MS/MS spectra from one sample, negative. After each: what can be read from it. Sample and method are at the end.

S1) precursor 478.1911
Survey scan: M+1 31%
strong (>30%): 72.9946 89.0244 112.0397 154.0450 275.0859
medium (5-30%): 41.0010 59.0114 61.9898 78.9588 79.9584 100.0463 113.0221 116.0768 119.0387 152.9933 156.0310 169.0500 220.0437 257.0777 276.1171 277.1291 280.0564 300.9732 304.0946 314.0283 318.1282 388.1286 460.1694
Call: By mass alone: 89.0244 C3H5O3-, 72.9946 C2HO3-. tR 363 s.

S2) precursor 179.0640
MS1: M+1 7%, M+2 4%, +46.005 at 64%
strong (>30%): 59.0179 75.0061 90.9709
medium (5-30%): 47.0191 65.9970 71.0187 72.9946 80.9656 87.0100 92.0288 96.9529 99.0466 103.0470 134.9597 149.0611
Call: Not annotated. tR 368 s.

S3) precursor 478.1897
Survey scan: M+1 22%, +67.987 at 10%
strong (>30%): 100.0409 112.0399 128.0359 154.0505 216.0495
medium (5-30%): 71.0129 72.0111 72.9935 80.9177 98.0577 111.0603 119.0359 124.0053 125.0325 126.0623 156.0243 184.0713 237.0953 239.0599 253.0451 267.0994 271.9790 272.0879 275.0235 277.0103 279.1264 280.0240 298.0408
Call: By mass alone: 72.9935 C2HO3-, 72.0111 C2H2NO2-, 71.0129 C3H3O2-. tR 373 s.

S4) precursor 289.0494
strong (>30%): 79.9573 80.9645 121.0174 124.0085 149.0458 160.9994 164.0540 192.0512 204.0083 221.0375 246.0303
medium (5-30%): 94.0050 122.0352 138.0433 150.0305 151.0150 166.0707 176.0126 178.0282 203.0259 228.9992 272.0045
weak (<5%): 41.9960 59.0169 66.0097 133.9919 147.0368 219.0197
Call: Candidate ion formulas, none certain: C10H13N2O6S- (82% of fragment height). If right, neutral C10H14N2O6S, [M-H]-. Under C10H13N2O6S-: assigned ions: 192.0512 C6H10NO6-, 164.0540 C9H10NS-, 138.0433 C3H8NO5-, 133.9919 C3H4NO3S-, 124.0085 C2H6NO3S-, 80.9645 HO3S-. tR 373 s.

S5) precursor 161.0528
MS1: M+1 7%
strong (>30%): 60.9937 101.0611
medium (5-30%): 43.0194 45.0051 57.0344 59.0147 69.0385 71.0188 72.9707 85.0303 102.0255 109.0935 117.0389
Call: By mass alone: 85.0303 C4H5O2-. tR 369 s.

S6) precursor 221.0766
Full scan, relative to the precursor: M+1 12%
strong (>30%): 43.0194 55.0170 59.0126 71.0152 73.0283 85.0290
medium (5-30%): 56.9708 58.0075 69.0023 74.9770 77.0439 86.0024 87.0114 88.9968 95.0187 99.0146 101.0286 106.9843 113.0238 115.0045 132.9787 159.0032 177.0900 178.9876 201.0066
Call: Losses from the precursor: CO2 to 177.0900. By mass alone: 115.0045 C4H3O4-, 43.0194 C2H3O-. tR 369 s.

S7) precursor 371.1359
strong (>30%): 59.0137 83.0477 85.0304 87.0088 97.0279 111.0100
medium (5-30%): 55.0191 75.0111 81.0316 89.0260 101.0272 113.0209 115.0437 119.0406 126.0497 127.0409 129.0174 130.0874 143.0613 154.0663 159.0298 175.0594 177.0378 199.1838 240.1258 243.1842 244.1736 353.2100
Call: By mass alone: 111.0100 C5H3O3-, 87.0088 C3H3O3-, 85.0304 C4H5O2-, 59.0137 C2H3O2-, 55.0191 C3H3O-. tR 370 s.

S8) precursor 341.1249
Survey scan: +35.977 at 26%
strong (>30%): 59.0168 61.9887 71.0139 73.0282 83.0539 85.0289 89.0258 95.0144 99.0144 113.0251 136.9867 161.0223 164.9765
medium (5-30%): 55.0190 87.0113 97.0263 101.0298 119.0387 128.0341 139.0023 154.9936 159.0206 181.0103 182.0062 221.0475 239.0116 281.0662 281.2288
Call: Ion formula probably C16H21O8-. Much of the strong signal is not assigned to this ion. tR 363 s.

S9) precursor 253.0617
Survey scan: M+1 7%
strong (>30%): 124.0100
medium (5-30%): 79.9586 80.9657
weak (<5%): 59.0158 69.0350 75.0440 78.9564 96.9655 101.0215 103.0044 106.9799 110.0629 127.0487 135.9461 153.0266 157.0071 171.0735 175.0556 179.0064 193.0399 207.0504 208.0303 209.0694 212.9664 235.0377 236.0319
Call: Candidate ion formulas, none certain: C11H13N2O3S- (67% of fragment height). tR 369 s.

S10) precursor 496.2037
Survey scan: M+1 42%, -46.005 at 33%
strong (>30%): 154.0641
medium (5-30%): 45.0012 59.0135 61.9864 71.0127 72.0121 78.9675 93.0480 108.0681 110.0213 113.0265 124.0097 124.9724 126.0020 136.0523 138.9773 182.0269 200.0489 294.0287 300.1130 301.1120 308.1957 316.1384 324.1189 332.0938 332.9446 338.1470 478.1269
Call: By mass alone: 113.0265 C5H5O3-, 59.0135 C2H3O2-. tR 365 s.

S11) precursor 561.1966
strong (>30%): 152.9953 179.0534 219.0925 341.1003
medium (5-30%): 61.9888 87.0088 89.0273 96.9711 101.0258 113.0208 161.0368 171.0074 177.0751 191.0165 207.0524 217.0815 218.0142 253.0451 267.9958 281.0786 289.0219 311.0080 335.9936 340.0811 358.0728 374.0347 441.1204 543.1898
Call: Losses from the precursor: H2O to 543.1898. By mass alone: 87.0088 C3H3O3-. Candidate ion formulas, none certain: C32H28F3N2O4- (100% of fragment height). tR 373 s.

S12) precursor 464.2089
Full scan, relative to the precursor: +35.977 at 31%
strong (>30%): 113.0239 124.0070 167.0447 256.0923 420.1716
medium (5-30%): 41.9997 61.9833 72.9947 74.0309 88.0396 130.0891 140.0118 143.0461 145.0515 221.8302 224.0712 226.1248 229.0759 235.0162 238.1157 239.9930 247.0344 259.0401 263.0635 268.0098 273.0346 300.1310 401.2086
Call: By mass alone: 143.0461 C5H7N2O3-, 88.0396 C3H6NO2-, 72.9947 C2HO3-. tR 374 s.

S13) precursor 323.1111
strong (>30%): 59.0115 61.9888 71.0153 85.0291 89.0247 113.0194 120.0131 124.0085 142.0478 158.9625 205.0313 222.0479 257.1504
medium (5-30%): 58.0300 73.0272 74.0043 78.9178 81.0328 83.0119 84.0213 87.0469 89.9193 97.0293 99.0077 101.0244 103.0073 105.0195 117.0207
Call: Ion formula probably C16H19O7-. This ion alone may not settle the call. Much of the strong signal is not assigned to this ion. tR 370 s.

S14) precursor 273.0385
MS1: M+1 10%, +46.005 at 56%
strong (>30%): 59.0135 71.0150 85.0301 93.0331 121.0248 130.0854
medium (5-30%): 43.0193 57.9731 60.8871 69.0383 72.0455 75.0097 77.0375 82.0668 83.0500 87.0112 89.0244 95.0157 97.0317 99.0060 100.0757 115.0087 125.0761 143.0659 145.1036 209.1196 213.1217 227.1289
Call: By mass alone: 97.0317 C5H5O2-, 89.0244 C3H5O3-, 75.0097 C2H3O3-, 72.0455 C3H6NO-, 71.0150 C3H3O2-, 59.0135 C2H3O2-, 43.0193 C2H3O-. tR 365 s.

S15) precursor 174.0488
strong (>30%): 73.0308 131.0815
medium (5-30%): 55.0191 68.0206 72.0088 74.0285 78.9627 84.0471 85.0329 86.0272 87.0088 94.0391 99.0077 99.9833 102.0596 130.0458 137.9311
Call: No annotation. tR 371 s.

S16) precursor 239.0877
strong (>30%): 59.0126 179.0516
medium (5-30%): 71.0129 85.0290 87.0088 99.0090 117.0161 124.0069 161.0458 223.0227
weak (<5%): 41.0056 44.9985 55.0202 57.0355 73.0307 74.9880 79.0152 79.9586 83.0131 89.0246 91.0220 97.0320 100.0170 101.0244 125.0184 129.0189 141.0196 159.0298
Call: By mass alone: 87.0088 C3H3O3-, 71.0129 C3H3O2-. tR 375 s.

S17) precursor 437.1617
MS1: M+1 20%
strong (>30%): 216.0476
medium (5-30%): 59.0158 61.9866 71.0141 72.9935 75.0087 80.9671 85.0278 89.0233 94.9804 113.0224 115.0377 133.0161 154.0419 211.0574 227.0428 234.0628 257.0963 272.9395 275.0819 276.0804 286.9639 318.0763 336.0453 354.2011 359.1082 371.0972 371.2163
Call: By mass alone: 75.0087 C2H3O3-, 72.9935 C2HO3-, 71.0141 C3H3O2-, 59.0158 C2H3O2-. tR 371 s.

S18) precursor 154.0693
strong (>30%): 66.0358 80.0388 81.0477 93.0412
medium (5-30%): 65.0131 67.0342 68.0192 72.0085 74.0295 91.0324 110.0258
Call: By mass alone: 66.0358 C4H4N-. tR 364 s.

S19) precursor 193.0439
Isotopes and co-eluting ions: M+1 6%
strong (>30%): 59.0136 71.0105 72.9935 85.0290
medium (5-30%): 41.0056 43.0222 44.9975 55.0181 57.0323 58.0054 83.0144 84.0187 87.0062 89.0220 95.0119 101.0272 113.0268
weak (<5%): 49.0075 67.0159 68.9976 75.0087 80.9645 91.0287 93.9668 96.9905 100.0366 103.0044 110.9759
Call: By mass alone: 55.0181 C3H3O-. tR 370 s.

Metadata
Species: Haliotis discus hannai
Instrument: ABI Sciex 5600 TripleTOF
Study design: Juvenile Pacific abalone were acclimated at 10 °C or 30 °C for 62 days, then exposed to acute 31 °C heat stress. Hepatopancreas metabolomes were compared before and after heat exposure to study metabolic adaptation to heat.
Material: hepatopancreas
Method: negative ion mode, HILIC
Acclimation: 30 °C for 62 days
Treatment: 31 °C acute heat for 3 hours
Run details: heat exposure: group H exposure to 31°C for 3hours
Title: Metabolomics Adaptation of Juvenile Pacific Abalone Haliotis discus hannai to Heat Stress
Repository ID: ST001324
